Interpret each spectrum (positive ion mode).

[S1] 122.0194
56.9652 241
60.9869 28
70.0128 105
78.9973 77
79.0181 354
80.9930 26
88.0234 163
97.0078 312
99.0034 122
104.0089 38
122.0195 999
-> Precursor loses H2O to 104.0089. Formula: undetermined. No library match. Retention 9.7 min.

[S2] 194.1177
58.0656 163 C3H8N+
107.0493 225 C7H7O+ (C4H9NO lost)
110.0603 46 C6H8NO+ (C5H8O lost)
130.0172 39
135.0443 709 C8H7O2+ (C3H9N lost)
194.1179 999 precursor
-> Likely formula C11H16NO2 ([M]+, ion C11H16NO2+). Retention 9.9 min.
Ranked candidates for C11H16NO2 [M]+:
- (4-carboxyphenyl)methyl-trimethylazanium, C[N+](C)(C)Cc1ccc(C(=O)O)cc1 (52%)
- (3-carboxyphenyl)methyl-trimethylazanium, C[N+](C)(C)Cc1cccc(C(=O)O)c1 (6%)
- other (42%)

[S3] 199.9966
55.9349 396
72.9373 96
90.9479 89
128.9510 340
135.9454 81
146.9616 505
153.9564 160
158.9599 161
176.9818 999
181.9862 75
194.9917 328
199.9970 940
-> Reads as inorganic or metal-containing ion. Retention 10.1 min.

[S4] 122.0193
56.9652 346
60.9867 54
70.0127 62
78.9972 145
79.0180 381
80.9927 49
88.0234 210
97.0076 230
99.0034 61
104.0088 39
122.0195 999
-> Precursor loses H2O to 104.0088. Formula: undetermined. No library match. Retention 10.1 min.

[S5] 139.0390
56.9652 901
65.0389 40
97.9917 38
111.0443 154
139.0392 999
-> Likely formula C7H6O3 ([M+H]+, ion C7H7O3+). Retention 10.3 min.

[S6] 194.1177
58.0656 120 C3H8N+
77.9879 55
91.0543 49 C7H7+
107.0491 92 C7H7O+ (C4H9NO lost)
135.0445 566 C8H7O2+ (C3H9N lost)
194.1180 999 precursor
-> Likely formula C11H16NO2 ([M]+, ion C11H16NO2+). Retention 10.3 min.
Ranked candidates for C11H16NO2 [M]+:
- (4-carboxyphenyl)methyl-trimethylazanium, C[N+](C)(C)Cc1ccc(C(=O)O)cc1 (52%)
- (3-carboxyphenyl)methyl-trimethylazanium, C[N+](C)(C)Cc1cccc(C(=O)O)c1 (6%)
- other (42%)

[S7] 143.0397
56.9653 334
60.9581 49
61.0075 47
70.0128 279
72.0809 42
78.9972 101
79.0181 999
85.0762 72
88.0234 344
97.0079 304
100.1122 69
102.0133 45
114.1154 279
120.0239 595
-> Formula: undetermined. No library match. Retention 10.6 min.

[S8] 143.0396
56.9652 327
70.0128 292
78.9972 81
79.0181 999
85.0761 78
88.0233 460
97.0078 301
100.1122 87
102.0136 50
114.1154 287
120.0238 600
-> Formula: undetermined. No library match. Retention 11.0 min.

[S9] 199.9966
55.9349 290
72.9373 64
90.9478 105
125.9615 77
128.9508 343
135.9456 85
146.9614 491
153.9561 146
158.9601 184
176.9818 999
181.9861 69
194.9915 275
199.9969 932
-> Reads as inorganic or metal-containing ion. Retention 11.1 min.

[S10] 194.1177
58.0656 123 C3H8N+
63.9603 47
72.9342 55
83.0843 48
107.0492 130 C7H7O+ (C4H9NO lost)
132.1442 64
135.0441 796 C8H7O2+ (C3H9N lost)
194.1178 999 precursor
-> Likely formula C11H16NO2 ([M]+, ion C11H16NO2+). Retention 11.6 min.
Ranked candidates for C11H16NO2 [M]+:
- (4-carboxyphenyl)methyl-trimethylazanium, C[N+](C)(C)Cc1ccc(C(=O)O)cc1 (52%)
- (3-carboxyphenyl)methyl-trimethylazanium, C[N+](C)(C)Cc1cccc(C(=O)O)c1 (6%)
- other (42%)

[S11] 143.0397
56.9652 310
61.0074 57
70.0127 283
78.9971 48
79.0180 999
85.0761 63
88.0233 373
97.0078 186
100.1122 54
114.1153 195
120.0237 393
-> Formula: undetermined. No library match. Retention 12.1 min.

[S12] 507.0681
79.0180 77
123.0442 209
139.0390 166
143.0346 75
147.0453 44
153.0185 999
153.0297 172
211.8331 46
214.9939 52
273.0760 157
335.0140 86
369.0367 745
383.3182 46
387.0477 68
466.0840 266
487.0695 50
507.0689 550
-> By mass alone: 153.0297 C6H5N2O3+, 143.0346 C6H7O4+, 139.0390 C7H7O3+, 123.0442 C7H7O2+, 79.0180 C5H3O+. Formula: undetermined. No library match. Retention 12.3 min.

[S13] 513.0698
66.0758 45
144.0541 56
167.0342 110 C8H7O4+
191.8518 46
267.0652 90 C16H11O4+
283.0592 248
284.0683 220 C16H12O5+•
295.0609 210 C17H11O5+
313.0707 300 C17H13O6+
336.0765 46
356.3885 43
367.0833 93
393.0270 318
397.0929 55
415.1039 80 C21H19O9+ (H2O4S lost)
433.1129 181 C21H21O10+ (SO3 lost)
513.0703 999 precursor
-> Likely formula C21H20O13S ([M+H]+, ion C21H21O13S+). Retention 12.4 min.
Ranked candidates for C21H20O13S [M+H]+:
- O=c1cc(-c2cccc(O)c2)oc2c(C3OC(CO)C(O)C(O)C3OS(=O)(=O)O)c(O)cc(O)c12 (29%)
- O=c1cc(-c2cccc(O)c2)oc2cc(O)c(C3OC(CO)C(O)C(O)C3OS(=O)(=O)O)c(O)c12 (21%)
- O=c1cc(-c2ccc(O)cc2)oc2c(C3OC(CO)C(O)C(O)C3OS(=O)(=O)O)c(O)cc(O)c12 (7%)
- other (43%)

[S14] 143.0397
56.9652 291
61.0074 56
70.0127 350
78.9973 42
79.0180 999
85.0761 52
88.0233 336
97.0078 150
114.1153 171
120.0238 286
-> Formula: undetermined. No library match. Retention 12.6 min.

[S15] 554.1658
123.0442 443 C7H7O2+
147.0438 44 C9H7O2+
153.0186 45 C7H5O4+
161.0598 182 C10H9O2+
163.0393 43 C9H7O3+
177.0549 205 C10H9O3+
189.0547 267 C11H9O3+
250.1073 170 C13H16NO4+
262.1076 999 C14H16NO4+
339.0861 61 C19H15O6+
384.1437 280 C21H22NO6+
554.1660 827 precursor
-> [M+H]+ of C28H27NO11; best candidate, uncertain: Purines I-IV gallate, CCN1C(=O)CCC1c1c(O)cc(O)c2c1OC(c1ccc(O)c(O)c1)C(OC(=O)c1cc(O)c(O)c(O)c1)C2. Retention 13.7 min.
Ranked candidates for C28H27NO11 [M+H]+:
- Purines I-IV gallate, CCN1C(=O)CCC1c1c(O)cc(O)c2c1OC(c1ccc(O)c(O)c1)C(OC(=O)c1cc(O)c(O)c(O)c1)C2 (59%)
- other (41%)

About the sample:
Organism or sample type: Camellia sinensis
Mass spectrometer: Thermo Q-Exactive Focus
Study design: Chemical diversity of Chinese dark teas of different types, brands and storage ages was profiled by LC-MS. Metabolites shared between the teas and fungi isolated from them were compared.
Time: 6 years storage
Treatment: Liubao tea
Factory: Guangxi Wuzhou Maosheng Tea Industry Co. Ltd
Material: dark tea leaves
Dataset: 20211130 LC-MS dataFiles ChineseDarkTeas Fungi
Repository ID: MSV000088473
